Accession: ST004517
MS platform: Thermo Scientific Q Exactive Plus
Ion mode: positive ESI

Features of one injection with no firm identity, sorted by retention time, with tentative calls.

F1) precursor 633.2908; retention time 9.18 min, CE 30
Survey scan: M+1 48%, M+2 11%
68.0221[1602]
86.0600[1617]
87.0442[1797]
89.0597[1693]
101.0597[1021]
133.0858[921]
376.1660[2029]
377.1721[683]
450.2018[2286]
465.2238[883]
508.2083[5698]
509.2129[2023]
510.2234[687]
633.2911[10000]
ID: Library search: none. Formula: undetermined. By mass alone: 133.0858 C6H13O3+, 101.0597 C5H9O2+, 89.0597 C4H9O2+, 87.0442 C4H7O2+, 86.0600 C4H8NO+. Possible markers: 133.0858 (polyethylene glycol unit), 89.0597 (polyethylene glycol unit).

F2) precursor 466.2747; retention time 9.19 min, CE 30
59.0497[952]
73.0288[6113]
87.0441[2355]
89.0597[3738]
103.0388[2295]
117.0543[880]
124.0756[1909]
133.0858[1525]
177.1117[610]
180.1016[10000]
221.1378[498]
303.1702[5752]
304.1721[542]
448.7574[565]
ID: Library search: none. Formula: undetermined. By mass alone: 133.0858 C6H13O3+, 124.0756 C7H10NO+, 117.0543 C5H9O3+, 103.0388 C4H7O3+, 89.0597 C4H9O2+, 87.0441 C4H7O2+, 73.0288 C3H5O2+, 59.0497 C3H7O+. Possible markers: 133.0858 (polyethylene glycol unit), 89.0597 (polyethylene glycol unit). The spectrum may be mixed.

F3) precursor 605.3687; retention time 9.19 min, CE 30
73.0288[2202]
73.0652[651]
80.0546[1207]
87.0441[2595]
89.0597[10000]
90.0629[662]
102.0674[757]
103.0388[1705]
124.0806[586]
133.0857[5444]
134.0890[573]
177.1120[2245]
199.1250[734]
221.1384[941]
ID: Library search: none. Formula: undetermined. By mass alone: 133.0857 C6H13O3+, 103.0388 C4H7O3+, 89.0597 C4H9O2+, 87.0441 C4H7O2+, 73.0652 C4H9O+, 73.0288 C3H5O2+. Possible markers: 133.0857 (polyethylene glycol unit), 89.0597 (polyethylene glycol unit). The spectrum may be mixed.

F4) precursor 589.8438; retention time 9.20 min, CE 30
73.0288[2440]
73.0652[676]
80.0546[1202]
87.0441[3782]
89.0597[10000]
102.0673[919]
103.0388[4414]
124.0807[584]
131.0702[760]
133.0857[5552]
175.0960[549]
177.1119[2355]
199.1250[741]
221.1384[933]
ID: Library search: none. Formula: undetermined. By mass alone: 133.0857 C6H13O3+, 131.0702 C6H11O3+, 103.0388 C4H7O3+, 89.0597 C4H9O2+, 87.0441 C4H7O2+, 73.0652 C4H9O+, 73.0288 C3H5O2+. Possible markers: 133.0857 (polyethylene glycol unit), 89.0597 (polyethylene glycol unit). The spectrum may be mixed.

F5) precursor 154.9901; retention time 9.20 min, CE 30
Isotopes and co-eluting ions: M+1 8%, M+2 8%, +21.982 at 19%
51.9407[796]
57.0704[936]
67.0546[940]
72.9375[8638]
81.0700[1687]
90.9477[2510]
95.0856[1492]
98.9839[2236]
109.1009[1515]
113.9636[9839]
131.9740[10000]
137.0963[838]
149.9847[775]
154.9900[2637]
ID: Reads as inorganic or metal-containing ion. (p = 0.80)

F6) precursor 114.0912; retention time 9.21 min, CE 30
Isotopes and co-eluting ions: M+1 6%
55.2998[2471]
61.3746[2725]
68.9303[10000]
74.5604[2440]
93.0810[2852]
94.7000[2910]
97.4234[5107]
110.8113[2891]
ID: Ion formula probably C6H12NO+. A better scan would help confirm this. Much of the strong signal is not assigned to this ion.

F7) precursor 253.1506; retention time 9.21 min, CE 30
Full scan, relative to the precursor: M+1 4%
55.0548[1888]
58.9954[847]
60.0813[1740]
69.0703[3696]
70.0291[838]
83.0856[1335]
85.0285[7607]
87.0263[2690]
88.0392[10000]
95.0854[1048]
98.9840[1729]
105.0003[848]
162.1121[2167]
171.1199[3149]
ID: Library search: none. Formula: undetermined. By mass alone: 162.1121 C7H16NO3+, 95.0854 C7H11+, 88.0392 C3H6NO2+, 85.0285 C4H5O2+, 83.0856 C6H11+, 60.0813 C3H10N+. Possible markers: 85.0285 (the acylcarnitine marker).

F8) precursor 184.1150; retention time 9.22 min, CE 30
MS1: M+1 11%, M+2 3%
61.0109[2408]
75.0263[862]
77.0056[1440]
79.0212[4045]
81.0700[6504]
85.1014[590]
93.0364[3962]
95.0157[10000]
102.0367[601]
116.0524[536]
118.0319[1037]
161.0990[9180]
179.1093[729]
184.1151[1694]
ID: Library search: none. Formula: undetermined. By mass alone: 85.1014 C6H13+, 81.0700 C6H9+.
